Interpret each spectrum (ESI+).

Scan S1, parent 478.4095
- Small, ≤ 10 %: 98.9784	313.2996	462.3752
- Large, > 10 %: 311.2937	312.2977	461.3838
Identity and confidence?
Ion formula C26H56NO6+; adduct and structure open. Some main peaks are unassigned, so the spectrum may be mixed. Retention 489 s.

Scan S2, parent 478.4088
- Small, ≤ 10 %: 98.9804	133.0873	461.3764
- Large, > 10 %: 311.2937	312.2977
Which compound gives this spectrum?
Ion formula C26H56NO6+; adduct and structure open. Some main peaks are unassigned, so the spectrum may be mixed. Retention 492 s.

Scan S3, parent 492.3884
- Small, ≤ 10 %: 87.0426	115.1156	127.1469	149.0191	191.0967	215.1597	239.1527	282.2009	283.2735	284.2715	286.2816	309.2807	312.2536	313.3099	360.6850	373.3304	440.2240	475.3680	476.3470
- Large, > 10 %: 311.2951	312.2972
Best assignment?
Tentative composition C26H54NO7+. This ion alone may not settle the call. Estimated probability 0.80. Retention 484 s.
Peaks: m/z 127.1469 C9H19+; m/z 311.2951 C20H39O2+

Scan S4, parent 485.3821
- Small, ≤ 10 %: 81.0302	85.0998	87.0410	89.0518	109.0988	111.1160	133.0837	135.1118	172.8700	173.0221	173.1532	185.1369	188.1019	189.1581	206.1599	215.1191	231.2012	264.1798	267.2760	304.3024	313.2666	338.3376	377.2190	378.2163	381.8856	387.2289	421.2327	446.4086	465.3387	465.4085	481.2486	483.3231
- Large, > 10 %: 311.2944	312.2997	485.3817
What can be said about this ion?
Tentative composition C28H53O6+. Estimated probability 0.60. Retention 478 s.
Chance of each structure for C28H52O6 [M+H]+: 15% C=C(C)C(=O)OCCOCCOCCOC(=O)CCCCCCCCCCCCCCCCC; 4% 2-octadecanoyloxy-2-octanoyloxyacetic acid, CCCCCCCCCCCCCCCCCC(=O)OC(OC(=O)CCCCCCC)C(=O)O; 81% none of these
Peaks: m/z 111.1160 C8H15+; m/z 173.1532 C10H21O2+; m/z 311.2944 C20H39O2+; m/z 485.3817 C28H53O6+ precursor

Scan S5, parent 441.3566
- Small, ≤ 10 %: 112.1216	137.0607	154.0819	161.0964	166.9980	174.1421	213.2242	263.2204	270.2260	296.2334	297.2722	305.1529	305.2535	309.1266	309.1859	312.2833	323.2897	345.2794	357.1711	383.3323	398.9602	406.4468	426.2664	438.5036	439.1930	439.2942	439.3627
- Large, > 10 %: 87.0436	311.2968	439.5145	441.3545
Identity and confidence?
Tentative composition C26H49O5+. This scan alone may not settle the call. Retention 477 s.

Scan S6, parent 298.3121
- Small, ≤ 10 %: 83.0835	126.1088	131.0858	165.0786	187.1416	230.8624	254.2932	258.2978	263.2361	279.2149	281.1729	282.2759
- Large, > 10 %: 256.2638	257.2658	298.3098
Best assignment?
Tentatively Tridemorph, CCCCCCCCCCCCCN1CC(C)OC(C)C1 or a related isomer (C19H39NO, [M+H]+). This scan alone may not settle the call. Estimated probability 0.56. Retention 473 s.
Chance of each structure for C19H39NO [M+H]+: 56% Tridemorph, CCCCCCCCCCCCCN1CC(C)OC(C)C1; 44% none of these
Peaks: m/z 256.2638 C16H34NO+ loss of C3H6; m/z 298.3098 C19H40NO+ precursor

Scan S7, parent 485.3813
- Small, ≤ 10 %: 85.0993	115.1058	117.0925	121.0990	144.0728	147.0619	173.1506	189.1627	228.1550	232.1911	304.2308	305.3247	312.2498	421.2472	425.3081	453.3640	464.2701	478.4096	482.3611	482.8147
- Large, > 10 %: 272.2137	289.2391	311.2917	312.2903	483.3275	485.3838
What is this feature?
Tentative composition C28H53O6+. This scan alone may not settle the call. Retention 479 s.

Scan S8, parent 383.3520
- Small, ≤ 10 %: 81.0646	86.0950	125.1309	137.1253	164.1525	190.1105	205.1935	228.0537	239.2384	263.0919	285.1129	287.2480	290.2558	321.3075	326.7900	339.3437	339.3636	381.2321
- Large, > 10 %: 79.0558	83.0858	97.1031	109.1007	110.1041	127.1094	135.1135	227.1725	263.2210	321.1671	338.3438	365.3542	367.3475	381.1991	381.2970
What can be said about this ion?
Ion formula C24H47O3+; adduct and structure open. Some main peaks are unassigned, so the spectrum may be mixed. Retention 469 s.

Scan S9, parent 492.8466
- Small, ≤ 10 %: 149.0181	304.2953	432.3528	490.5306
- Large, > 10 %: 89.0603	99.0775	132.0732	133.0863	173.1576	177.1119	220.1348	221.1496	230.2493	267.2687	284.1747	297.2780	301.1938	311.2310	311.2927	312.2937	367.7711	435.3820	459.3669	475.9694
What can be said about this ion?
Fragments with one fitting formula: 133.0863 C6H13O3+, 89.0603 C4H9O2+. Commonly read as 133.0863 (polyethylene glycol unit), though other structures fit. Formula: undetermined. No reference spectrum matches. Retention 477 s.

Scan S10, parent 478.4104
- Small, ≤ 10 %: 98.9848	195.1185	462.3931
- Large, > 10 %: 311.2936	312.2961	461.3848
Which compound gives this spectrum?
Ion formula C26H56NO6+; adduct and structure open. Some main peaks are unassigned, so the spectrum may be mixed. Retention 490 s.

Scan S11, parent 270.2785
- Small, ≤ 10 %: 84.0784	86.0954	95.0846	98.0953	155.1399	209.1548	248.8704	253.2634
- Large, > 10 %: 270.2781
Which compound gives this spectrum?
Tentative composition C17H36NO+. Retention 487 s.

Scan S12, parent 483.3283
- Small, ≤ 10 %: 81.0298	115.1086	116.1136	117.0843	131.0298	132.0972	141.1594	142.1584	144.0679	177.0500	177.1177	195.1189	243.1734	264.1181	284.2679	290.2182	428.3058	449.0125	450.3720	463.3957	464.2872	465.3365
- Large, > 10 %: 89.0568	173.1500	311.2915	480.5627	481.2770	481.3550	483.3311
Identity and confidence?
Tentative composition C25H48NaO7+. This ion alone may not settle the call. Retention 479 s.

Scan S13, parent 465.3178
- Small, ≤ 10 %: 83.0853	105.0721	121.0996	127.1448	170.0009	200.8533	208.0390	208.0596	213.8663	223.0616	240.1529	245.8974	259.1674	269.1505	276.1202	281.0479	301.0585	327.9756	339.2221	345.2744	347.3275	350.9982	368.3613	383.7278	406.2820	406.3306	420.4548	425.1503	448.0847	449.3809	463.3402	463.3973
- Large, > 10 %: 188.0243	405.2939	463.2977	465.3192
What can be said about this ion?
Tentative composition C27H45O6+. This scan alone may not settle the call. Retention 465 s.

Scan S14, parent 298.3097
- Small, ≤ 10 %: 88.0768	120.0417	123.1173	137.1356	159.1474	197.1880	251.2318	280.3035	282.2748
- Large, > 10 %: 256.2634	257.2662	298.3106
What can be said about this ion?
Likely formula C19H39NO ([M+H]+, ion C19H40NO+). This scan alone may not settle the call. Estimated probability 0.79. Retention 476 s.
Peaks: m/z 123.1173 C9H15+; m/z 256.2634 C16H34NO+ loss of C3H6; m/z 298.3106 C19H40NO+ precursor

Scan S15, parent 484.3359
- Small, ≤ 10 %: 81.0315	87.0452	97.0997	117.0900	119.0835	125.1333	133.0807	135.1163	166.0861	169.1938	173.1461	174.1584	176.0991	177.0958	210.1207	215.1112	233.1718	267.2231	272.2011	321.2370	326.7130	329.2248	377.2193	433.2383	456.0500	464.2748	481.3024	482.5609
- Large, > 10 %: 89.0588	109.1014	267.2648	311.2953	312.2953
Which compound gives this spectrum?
Fragments with one fitting formula: 169.1938 C12H25+, 135.1163 C10H15+, 109.1014 C8H13+, 89.0588 C4H9O2+. Commonly read as 89.0588 (polyethylene glycol unit), though other structures fit. Formula: undetermined. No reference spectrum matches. Retention 475 s.

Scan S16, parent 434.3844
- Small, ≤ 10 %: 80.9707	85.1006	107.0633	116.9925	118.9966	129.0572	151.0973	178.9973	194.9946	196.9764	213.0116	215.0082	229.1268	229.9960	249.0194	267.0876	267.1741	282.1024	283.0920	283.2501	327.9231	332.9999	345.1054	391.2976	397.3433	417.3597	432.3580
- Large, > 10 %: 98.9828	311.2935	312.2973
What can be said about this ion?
Ion formula C24H52NO5+; adduct and structure open. Some main peaks are unassigned, so the spectrum may be mixed. Retention 493 s.

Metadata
Source: Homo sapiens
Acquired on: maXis
Study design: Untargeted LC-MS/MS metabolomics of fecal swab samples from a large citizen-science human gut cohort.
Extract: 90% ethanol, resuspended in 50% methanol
Material: feces
Clinical group: unhealthy (not otherwise specified)
Dataset: AmericanGut3K dataset
Repository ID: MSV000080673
